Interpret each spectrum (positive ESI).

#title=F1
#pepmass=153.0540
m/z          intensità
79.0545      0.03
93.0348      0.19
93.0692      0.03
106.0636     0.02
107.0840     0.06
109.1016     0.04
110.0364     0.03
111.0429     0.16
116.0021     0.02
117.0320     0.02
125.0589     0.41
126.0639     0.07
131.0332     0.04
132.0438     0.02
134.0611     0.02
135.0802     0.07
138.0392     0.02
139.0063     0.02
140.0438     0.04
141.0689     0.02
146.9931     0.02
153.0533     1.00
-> C8H9O3+; most likely C8H8O3 as [M+H]+. No structure assigned. A better scan would help confirm this. Elutes at 2.1 min.
Chance of each structure for C8H8O3 [M+H]+: Vanillin, COc1cc(C=O)ccc1O, p=0.09; 4-methoxy-3-methyl-5-methylidenecyclopent-3-ene-1,2-dione, C=C1C(=O)C(=O)C(C)=C1OC, p=0.06; 5-ethylcyclohex-5-ene-1,2,4-trione, CCC1=CC(=O)C(=O)CC1=O, p=0.04; other, p=0.81

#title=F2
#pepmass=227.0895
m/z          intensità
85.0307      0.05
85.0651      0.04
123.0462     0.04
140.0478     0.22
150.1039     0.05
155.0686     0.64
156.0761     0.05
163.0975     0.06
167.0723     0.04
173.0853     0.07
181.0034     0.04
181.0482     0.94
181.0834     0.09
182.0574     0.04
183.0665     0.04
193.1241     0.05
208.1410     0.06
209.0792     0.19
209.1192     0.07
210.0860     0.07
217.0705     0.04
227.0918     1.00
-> Neutral losses: H2O to 209.0792. Fragments with one fitting formula: 156.0761 C6H10N3O2+. Elutes at 2.1 min.

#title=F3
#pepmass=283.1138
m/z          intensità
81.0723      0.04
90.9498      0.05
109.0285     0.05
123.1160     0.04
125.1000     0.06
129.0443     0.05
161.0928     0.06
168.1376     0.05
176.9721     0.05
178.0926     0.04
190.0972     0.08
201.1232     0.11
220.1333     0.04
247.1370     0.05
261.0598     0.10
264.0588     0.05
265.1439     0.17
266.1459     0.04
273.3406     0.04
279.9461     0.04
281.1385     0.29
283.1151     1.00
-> Neutral losses: HCl to 247.1370. Fragments with one fitting formula: 123.1160 C9H15+. Elutes at 2.2 min.

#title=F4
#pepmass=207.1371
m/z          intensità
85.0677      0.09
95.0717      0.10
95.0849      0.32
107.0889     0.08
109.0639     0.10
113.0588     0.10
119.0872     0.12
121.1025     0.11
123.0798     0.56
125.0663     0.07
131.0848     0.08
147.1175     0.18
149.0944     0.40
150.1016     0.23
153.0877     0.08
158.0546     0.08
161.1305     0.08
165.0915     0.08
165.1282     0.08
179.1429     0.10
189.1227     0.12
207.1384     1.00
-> Composition C13H19O2+; not identified further. A better scan would help confirm this. Elutes at 2.2 min.

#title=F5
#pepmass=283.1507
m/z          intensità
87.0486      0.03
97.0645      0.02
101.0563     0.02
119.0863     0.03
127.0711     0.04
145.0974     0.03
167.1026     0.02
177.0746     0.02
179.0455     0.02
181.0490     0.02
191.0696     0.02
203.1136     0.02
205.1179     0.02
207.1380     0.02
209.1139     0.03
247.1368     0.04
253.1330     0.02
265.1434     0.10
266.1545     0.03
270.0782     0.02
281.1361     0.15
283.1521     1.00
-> Fragments with one fitting formula: 97.0645 C6H9O+. Elutes at 2.2 min.

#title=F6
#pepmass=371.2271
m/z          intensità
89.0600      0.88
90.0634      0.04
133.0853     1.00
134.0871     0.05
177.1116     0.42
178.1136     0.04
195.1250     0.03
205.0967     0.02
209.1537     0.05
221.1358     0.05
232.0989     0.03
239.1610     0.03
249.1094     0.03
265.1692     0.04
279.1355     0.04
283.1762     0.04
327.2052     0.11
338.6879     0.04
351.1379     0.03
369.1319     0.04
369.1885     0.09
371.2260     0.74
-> Composition C16H35O9+; not identified further. A better scan would help confirm this. Elutes at 2.2 min.

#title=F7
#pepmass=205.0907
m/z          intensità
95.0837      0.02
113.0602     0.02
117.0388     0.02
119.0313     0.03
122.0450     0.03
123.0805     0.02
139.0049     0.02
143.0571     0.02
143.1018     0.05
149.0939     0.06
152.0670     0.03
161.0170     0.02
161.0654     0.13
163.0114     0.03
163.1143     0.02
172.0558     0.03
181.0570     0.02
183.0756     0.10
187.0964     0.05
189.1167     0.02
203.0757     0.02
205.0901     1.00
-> Not annotated. Elutes at 2.2 min.

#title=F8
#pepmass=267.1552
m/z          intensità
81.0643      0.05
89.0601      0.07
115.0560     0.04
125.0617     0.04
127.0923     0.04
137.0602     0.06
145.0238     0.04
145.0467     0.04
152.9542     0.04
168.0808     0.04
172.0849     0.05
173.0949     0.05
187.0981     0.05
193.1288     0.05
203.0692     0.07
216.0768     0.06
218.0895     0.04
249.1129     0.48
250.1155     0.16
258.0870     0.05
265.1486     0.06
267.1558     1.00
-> Best ion formula, uncertain: C13H24NaO4+. A better scan would help confirm this. Elutes at 2.3 min.
